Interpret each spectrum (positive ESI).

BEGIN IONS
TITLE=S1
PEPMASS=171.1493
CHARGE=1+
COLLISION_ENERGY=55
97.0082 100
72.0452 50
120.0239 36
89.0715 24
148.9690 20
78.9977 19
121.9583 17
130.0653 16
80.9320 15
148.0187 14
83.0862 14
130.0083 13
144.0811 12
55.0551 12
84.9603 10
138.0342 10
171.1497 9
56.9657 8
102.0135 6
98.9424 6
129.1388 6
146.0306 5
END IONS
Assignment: C9H19N2O+; most likely C9H18N2O as [M+H]+. No structure assigned. Much of the strong signal is not assigned to this ion. Retention 374 s.

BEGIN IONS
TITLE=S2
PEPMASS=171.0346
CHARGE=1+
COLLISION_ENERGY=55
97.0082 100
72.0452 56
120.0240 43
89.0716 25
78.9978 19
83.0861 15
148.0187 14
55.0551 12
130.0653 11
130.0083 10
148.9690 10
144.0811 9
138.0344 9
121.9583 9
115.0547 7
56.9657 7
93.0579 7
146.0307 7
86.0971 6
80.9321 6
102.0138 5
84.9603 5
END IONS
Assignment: No annotation. The spectrum may be mixed. Retention 374 s.

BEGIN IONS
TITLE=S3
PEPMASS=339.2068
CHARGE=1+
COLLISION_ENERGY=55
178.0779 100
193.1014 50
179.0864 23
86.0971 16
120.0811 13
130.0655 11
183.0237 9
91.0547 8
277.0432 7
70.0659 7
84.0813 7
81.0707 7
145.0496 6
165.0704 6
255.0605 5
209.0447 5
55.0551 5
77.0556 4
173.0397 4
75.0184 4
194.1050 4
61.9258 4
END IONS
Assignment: Fragments with one fitting formula: 130.0655 C9H8N+, 120.0811 C8H10N+, 91.0547 C7H7+, 86.0971 C5H12N+, 84.0813 C5H10N+, 81.0707 C6H9+, 70.0659 C4H8N+. Often a marker: 86.0971 (leucine or isoleucine immonium); isomers are possible. Retention 374 s.

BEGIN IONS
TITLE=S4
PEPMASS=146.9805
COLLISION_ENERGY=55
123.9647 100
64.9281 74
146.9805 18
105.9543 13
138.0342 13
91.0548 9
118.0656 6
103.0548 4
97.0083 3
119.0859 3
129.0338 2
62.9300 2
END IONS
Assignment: Reads as inorganic or metal-containing ion. Retention 375 s.

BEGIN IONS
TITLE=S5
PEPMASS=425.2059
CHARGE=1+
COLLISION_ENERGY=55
179.0858 100 C14H11+
178.0780 42 C14H10+•
180.0891 11
84.0815 11 C5H10N+
140.1071 10 C8H14NO+
86.0971 5 C5H12N+
72.0815 4 C4H10N+
304.8717 4
70.0659 4 C4H8N+
END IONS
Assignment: [M+H]+ of C24H28N2O5; a weak lead is CC(=O)N(C)CCCCC(NC(=O)OCC1c2ccccc2-c2ccccc21)C(=O)O or something close to it. Retention 375 s.

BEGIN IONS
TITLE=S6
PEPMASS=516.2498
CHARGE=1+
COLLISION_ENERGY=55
179.0858 100 C14H11+
178.0779 51 C14H10+•
84.0815 26 C5H10N+
120.0812 25 C8H10N+
180.0891 11
70.0659 8 C4H8N+
130.0867 5 C6H12NO2+
121.0846 3
94.0657 2
END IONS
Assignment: [M+H]+ of C30H33N3O5; a weak lead is CNCCCC(NC(=O)C(Cc1ccccc1)NC(=O)OCC1c2ccccc2-c2ccccc21)C(=O)O or something close to it. Retention 375 s.

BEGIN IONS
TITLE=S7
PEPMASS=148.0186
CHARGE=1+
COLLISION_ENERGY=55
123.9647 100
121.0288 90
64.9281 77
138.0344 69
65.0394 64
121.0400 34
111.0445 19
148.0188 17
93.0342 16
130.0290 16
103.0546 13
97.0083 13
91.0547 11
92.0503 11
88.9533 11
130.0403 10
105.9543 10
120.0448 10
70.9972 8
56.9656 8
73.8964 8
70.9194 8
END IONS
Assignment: Not annotated. Retention 376 s.

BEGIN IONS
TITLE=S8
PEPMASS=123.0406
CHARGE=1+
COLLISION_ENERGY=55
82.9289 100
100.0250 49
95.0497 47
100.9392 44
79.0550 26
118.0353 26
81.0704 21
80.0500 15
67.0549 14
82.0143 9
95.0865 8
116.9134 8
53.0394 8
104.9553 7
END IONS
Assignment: Fragments with one fitting formula: 67.0549 C5H7+. Retention 377 s.

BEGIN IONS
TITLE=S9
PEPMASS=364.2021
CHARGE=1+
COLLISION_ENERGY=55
179.0857 100 C14H11+
178.0778 32 C14H10+•
98.0970 15 C6H12N+
84.0814 12 C5H10N+
180.0891 7
203.2289 4
304.8775 3
247.0867 3
130.0654 2
70.0659 2
END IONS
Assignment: Tentative composition C22H26N3O2+. Retention 377 s.

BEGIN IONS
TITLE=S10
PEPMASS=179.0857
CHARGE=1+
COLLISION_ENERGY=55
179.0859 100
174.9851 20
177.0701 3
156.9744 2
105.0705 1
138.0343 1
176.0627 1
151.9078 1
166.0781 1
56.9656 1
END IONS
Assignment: Ion formula C14H11+; adduct and structure open. May be an in-source fragment. Retention 378 s.

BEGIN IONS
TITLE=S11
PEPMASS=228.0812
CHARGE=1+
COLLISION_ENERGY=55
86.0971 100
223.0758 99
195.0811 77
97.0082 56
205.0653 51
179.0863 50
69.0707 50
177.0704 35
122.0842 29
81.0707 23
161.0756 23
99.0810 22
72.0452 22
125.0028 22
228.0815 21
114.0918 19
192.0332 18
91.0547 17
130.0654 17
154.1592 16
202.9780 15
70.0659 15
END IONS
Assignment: Fragments with one fitting formula: 114.0918 C6H12NO+, 99.0810 C6H11O+, 91.0547 C7H7+, 86.0971 C5H12N+, 81.0707 C6H9+, 70.0659 C4H8N+, 69.0707 C5H9+. Often a marker: 91.0547 (benzyl or tropylium), 86.0971 (leucine or isoleucine immonium); isomers are possible. Retention 378 s.

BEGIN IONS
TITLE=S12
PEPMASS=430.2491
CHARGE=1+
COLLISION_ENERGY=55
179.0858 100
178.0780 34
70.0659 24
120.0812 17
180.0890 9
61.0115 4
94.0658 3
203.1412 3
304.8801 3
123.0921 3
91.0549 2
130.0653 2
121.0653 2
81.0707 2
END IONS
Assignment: Candidate ion formulas, none certain: C27H32N3O2+ (score 0.68, explains 73%). Top candidate: [M+H]+ of C27H31N3O2. Under C27H32N3O2+: assigned ions: 179.0858 C14H11+, 120.0812 C8H10N+, 70.0659 C4H8N+. Retention 378 s.

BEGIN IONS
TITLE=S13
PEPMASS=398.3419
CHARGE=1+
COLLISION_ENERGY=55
398.3418 100 C27H44NO+ precursor
98.0969 31 C6H12N+
126.1279 2 C8H16N+
81.0707 2 C6H9+
382.3113 1 C26H40NO+ loss of CH4
157.1014 1
99.1002 1
145.1013 1
159.1168 1
147.1169 1
56.0503 1
133.1012 1
253.1953 1
107.0858 1
93.0704 1
109.1017 1
67.0550 1
79.0548 1
105.0703 1
END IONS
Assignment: [M+H]+ of C27H43NO; a weak lead is Solanidine, CC1CCC2C(C)C3C(CC4C5CC=C6CC(O)CCC6(C)C5CCC43C)N2C1 or something close to it. Retention 378 s.
Ranked candidates for C27H43NO [M+H]+: Solanidine, CC1CCC2C(C)C3C(CC4C5CC=C6CC(O)CCC6(C)C5CCC43C)N2C1: 0.49; CC1CCC2C(C)C3(C)C4CCC5C(CC=C6CC(O)CCC65C)C4CC3N2C1: 0.07; CC1CCC2C(C)C3CCC4C5CC=C6CC(O)CCC6(C)C5CCC34CN2C1: 0.06; Veralinine, CC1CCC(C(C)C2(C)CCC3C2=CCC2C3CC=C3CC(O)CCC32C)NC1: 0.05; CC1CCC2C(C)C3CCC4C(CC5C4CC=C4CC(O)CCC45C)C3CN2C1: 0.04; not listed: 0.29

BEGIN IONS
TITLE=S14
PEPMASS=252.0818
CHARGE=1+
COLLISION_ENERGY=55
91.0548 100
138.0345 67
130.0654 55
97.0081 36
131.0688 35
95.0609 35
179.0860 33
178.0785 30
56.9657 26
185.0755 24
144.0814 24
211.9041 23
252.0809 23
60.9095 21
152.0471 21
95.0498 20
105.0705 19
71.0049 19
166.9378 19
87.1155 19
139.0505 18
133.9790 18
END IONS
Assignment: Fragments with one fitting formula: 144.0814 C10H10N+, 139.0505 C6H7N2O2+, 130.0654 C9H8N+, 105.0705 C8H9+, 95.0609 C5H7N2+, 95.0498 C6H7O+, 91.0548 C7H7+. Often a marker: 130.0654 (indole methylene), 91.0548 (benzyl or tropylium); isomers are possible. Retention 378 s.

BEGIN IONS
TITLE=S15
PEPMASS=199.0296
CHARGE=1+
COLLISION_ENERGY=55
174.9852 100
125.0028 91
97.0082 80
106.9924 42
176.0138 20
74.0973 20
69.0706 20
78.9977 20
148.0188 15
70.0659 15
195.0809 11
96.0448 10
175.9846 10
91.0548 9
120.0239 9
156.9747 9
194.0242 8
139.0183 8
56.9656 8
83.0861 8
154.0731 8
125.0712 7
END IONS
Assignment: Fragments with one fitting formula: 96.0448 C5H6NO+. Retention 379 s.

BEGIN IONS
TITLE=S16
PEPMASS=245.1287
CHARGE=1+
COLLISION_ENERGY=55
120.0811 100 C8H10N+
70.0659 68 C4H8N+
199.0756 63 C13H11O2+ loss of CH6N2
154.0739 41 C7H10N2O2+•
98.0606 37 C5H8NO+
107.0496 31 C7H7O+
173.0059 21
123.0444 19 C7H7O2+
181.0650 13 C13H9O+ loss of CH8N2O
86.0970 10 C5H12N+
172.1124 9 C12H14N+ loss of C2H3NO2
56.9656 9
130.0654 8 C9H8N+
91.0548 7 C7H7+
154.9953 6
200.0788 6
103.0547 5 C8H7+
217.1337 5 C13H17N2O+ loss of CO
157.0108 5
131.0493 5 C9H7O+
135.0442 5 C8H7O2+
158.9902 4
END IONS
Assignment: Likely cyclo(L-Phe-D-Pro), O=C1NC(Cc2ccccc2)C(=O)N2CCCC12 or a close isomer (C14H16N2O2, [M+H]+). Retention 379 s.
Ranked candidates for C14H16N2O2 [M+H]+: cyclo(L-Phe-D-Pro), O=C1NC(Cc2ccccc2)C(=O)N2CCCC12: 0.78; O=C1NC(=O)C(Cc2ccccc2)N2CCCC12: 0.03; not listed: 0.19

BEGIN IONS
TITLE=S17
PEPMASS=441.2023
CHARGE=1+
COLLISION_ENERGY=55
179.0858 100 C14H11+
178.0779 49 C14H10+•
180.0892 23
142.0503 23 C6H8NO3+
70.0659 21 C4H8N+
99.0445 19 C5H7O2+
84.0815 14 C5H10N+
70.0295 13 C3H4NO+
98.0243 9 C4H4NO2+
116.0346 9 C4H6NO3+
199.0871 7 C12H11N2O+
130.0656 6 C9H8N+
86.0970 6 C5H12N+
208.2023 6
72.0816 5 C4H10N+
84.0452 4 C4H6NO+
120.0811 4 C8H10N+
73.9752 4
64.9119 3
81.0705 3
165.1447 3
194.9381 3
END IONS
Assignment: C24H29N2O6+; most likely C24H28N2O6 as [M+H]+. No structure assigned. Retention 379 s.
Ranked candidates for C24H28N2O6 [M+H]+: Fmoc-Dab(Boc)-OH, CC(C)(C)OC(=O)NCCC(NC(=O)OCC1c2ccccc2-c2ccccc21)C(=O)O: 0.22; CC(C)(C)OC(=O)NCCN(CC(=O)O)C(=O)OCC1c2ccccc2-c2ccccc21: 0.06; Boc-Dab(Fmoc)-OH, CC(C)(C)OC(=O)NC(CCNC(=O)OCC1c2ccccc2-c2ccccc21)C(=O)O: 0.06; CN(C(=O)OCC1c2ccccc2-c2ccccc21)C(CNC(=O)OC(C)(C)C)C(=O)O: 0.05; CC(NC(=O)OC(C)(C)C)C(NC(=O)OCC1c2ccccc2-c2ccccc21)C(=O)O: 0.04; not listed: 0.57

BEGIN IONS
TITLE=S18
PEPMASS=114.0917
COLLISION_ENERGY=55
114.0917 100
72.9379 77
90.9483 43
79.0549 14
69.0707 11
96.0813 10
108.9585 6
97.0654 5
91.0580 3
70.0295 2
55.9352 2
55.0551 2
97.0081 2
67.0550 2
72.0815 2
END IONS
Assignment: Ion formula C6H12NO+; adduct and structure open. May be an in-source fragment. The spectrum may be mixed. Retention 379 s.

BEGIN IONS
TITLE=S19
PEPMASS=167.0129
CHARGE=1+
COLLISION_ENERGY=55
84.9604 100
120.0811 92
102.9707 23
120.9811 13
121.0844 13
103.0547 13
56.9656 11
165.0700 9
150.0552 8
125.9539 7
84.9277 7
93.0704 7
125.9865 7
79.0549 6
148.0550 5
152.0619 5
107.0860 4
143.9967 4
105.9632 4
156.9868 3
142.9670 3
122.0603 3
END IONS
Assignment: Not annotated. Retention 380 s.

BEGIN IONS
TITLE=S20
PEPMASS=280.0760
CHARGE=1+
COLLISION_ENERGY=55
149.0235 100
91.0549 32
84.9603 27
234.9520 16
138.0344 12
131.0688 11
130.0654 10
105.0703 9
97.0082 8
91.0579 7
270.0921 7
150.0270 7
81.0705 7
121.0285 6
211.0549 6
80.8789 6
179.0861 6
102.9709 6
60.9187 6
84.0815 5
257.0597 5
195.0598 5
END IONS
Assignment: Fragments with one fitting formula: 149.0235 C8H5O3+, 130.0654 C9H8N+, 121.0285 C7H5O2+, 105.0703 C8H9+, 91.0549 C7H7+, 84.0815 C5H10N+, 81.0705 C6H9+. Often a marker: 149.0235 (phthalate), 91.0549 (benzyl or tropylium); isomers are possible. Retention 380 s.

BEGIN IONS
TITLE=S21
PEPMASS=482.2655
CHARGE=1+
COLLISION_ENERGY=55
179.0858 100 C14H11+
178.0779 42 C14H10+•
84.0814 23 C5H10N+
180.0892 10
86.0971 8 C5H12N+
203.9623 5
130.0865 5 C6H12NO2+
70.0658 3
304.8802 3
127.0868 2
END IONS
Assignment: Tentative composition C27H36N3O5+. Retention 381 s.

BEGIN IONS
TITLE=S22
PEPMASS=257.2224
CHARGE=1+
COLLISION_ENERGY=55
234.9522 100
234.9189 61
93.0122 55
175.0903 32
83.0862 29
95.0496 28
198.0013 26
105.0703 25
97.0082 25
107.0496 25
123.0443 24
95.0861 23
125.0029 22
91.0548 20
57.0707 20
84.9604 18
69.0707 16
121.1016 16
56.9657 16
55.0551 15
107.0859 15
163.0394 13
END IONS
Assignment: Tentative composition C14H29N2O2+. This spectrum alone may not be enough to confirm it. Much of the strong signal is not assigned to this ion. The spectrum may be mixed. Retention 381 s.

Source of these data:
Organism or sample type: Bacteroides thetaiotaomicron
Mass spectrometer: Thermo Q-Exactive HF
Treatment: 13C-labelled inulin tracer
Time: 24 h
Material: microbial cells
Method: Fmoc-derivatization-LC-HRMS
Strain: ATCC 29148
Run details: sample source: Bacteroides thetaiotaomicron cells
Project: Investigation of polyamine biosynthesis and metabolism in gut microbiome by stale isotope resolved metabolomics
